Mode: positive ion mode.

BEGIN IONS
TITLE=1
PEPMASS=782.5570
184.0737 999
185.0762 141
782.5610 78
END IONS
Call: Probably PC 36:5, C44H78NO8P, as [M+H]+. The selected precursor is its M+2 isotope peak. (p = 0.88). tR 3.8 min. CE 20.

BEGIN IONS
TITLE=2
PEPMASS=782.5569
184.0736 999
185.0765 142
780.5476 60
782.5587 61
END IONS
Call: Probably PC 36:5, C44H78NO8P, as [M+H]+. The selected precursor is its M+2 isotope peak. (p = 0.85). tR 3.9 min. CE 20.

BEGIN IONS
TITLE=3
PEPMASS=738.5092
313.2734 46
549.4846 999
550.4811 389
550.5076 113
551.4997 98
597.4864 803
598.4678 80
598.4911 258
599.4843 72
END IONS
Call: Ion C41H73NO8P+, likely [M+H]+ of C41H72NO8P; structure open. Likely class: Glycerophospholipids. A better scan would help confirm this. (p = 0.92). tR 3.9 min. CE 20.
Peaks:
- 313.2734 = C19H37O3+
- 550.4811 = C34H64NO4+

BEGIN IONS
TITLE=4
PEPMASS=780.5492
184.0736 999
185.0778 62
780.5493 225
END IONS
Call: Probably PC 36:5, C44H78NO8P, as [M+H]+. A better scan would help confirm this. (p = 0.85). tR 3.9 min. CE 20.
Peaks:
- 184.0736 = C5H15NO4P+
- 780.5493 = precursor

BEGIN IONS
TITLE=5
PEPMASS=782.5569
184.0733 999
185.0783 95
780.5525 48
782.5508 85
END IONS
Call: Probably PC 36:5, C44H78NO8P, as [M+H]+. The selected precursor is its M+2 isotope peak. (p = 0.85). tR 3.9 min. CE 20.

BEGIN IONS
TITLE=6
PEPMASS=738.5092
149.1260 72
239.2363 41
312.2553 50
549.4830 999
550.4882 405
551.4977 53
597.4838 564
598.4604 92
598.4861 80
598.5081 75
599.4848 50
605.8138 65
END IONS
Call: Best ion formula, uncertain: C41H73NO8P+. A better scan would help confirm this. (p = 0.86). tR 3.9 min. CE 20.
Peaks:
- 239.2363 = C16H31O+
- 312.2553 = C18H34NO3+
- 598.4604 = C34H65NO5P+

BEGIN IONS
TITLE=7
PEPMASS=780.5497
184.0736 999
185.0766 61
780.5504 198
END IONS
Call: Ion C44H79NO8P+, likely [M+H]+ of C44H78NO8P; structure open. A better scan would help confirm this. (p = 0.89). tR 3.9 min. CE 20.
Peaks:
- 184.0736 = C5H15NO4P+
- 780.5504 = precursor

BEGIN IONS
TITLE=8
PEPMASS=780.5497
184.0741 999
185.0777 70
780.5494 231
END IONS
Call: Ion C44H79NO8P+, likely [M+H]+ of C44H78NO8P; structure open. Likely class: Glycerophospholipids. A better scan would help confirm this. (p = 0.89). tR 3.9 min. CE 20.

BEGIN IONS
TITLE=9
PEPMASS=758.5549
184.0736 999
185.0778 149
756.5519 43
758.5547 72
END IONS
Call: Probably PC 34:3, C42H78NO8P, as [M+H]+. The selected precursor is its M+2 isotope peak. (p = 0.82). tR 3.9 min. CE 20.

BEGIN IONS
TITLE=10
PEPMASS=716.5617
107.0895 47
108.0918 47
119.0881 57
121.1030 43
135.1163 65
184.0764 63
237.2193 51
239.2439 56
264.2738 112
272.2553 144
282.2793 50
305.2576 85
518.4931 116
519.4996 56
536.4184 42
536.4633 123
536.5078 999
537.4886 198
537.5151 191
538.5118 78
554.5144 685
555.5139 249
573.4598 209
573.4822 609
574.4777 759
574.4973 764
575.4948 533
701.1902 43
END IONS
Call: Ion C40H78NO9+, likely [M+H-H2O]+ of C40H79NO10; structure open. (p = 0.83). tR 3.9 min. CE 20.
Peaks:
- 135.1163 = C10H15+
- 184.0764 = C12H10NO+
- 237.2193 = C16H29O+
- 282.2793 = C18H36NO+
- 518.4931 = C34H64NO2+
- 536.4184 = C28H58NO8+
- 536.4633 = C33H62NO4+
- 536.5078 = C34H66NO3+
- 537.4886 = C34H65O4+
- 554.5144 = C34H68NO4+
- 555.5139 = C38H67O2+

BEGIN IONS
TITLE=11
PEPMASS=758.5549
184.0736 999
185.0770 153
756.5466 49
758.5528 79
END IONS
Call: Probably PC 34:3, C42H78NO8P, as [M+H]+. The selected precursor is its M+2 isotope peak. (p = 0.82). tR 3.9 min. CE 20.

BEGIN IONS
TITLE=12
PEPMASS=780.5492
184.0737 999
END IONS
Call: Ion C44H79NO8P+, likely [M+H]+ of C44H78NO8P; structure open. A better scan would help confirm this. (p = 0.90). tR 3.9 min. CE 20.
Peaks:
- 184.0737 = C5H15NO4P+

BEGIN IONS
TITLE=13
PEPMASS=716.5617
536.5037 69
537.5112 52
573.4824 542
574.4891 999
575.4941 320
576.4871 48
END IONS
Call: Best ion formula, uncertain: C40H78NO9+. A better scan would help confirm this. tR 4.0 min. CE 20.

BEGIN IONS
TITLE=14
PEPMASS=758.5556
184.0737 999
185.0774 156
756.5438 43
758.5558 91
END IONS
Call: Probably PC 34:3, C42H78NO8P, as [M+H]+. The selected precursor is its M+2 isotope peak. (p = 0.82). tR 4.0 min. CE 20.

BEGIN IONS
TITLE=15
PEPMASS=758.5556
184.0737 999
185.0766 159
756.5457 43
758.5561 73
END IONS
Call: Probably PC 34:3, C42H78NO8P, as [M+H]+. The selected precursor is its M+2 isotope peak. (p = 0.82). tR 4.0 min. CE 20.

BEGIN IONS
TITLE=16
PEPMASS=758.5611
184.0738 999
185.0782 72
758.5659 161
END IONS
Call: Ion C42H81NO8P+, likely [M+H]+ of C42H80NO8P; structure open. A better scan would help confirm this. (p = 0.86). tR 4.1 min. CE 20.
Peaks:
- 184.0738 = C5H15NO4P+
- 758.5659 = precursor

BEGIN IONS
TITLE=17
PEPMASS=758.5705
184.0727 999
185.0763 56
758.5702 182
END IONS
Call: Tentatively the lipid PC 34:2 (C42H80NO8P, [M+H]+). (p = 0.54). tR 4.1 min. CE 20.
Peaks:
- 184.0727 = C5H15NO4P+
- 758.5702 = precursor

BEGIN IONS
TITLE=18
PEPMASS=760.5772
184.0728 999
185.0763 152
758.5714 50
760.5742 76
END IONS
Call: Probably PC 34:2, C42H80NO8P, as [M+H]+. The selected precursor is its M+2 isotope peak. (p = 0.76). tR 4.1 min. CE 20.

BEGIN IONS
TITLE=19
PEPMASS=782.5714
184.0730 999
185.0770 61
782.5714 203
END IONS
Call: Best ion formula, uncertain: C44H81NO8P+. (p = 0.54). tR 4.1 min. CE 20.
Peaks:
- 184.0730 = C5H15NO4P+
- 782.5714 = precursor

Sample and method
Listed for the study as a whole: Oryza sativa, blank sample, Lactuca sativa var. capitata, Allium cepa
MS platform: Waters Xevo G2 Q-Tof
This injection: growth med: soil (promix and vermiculite); tissue: leaf, stem; organism: Helianthus annuus; cultivar: Fresh orange
Title: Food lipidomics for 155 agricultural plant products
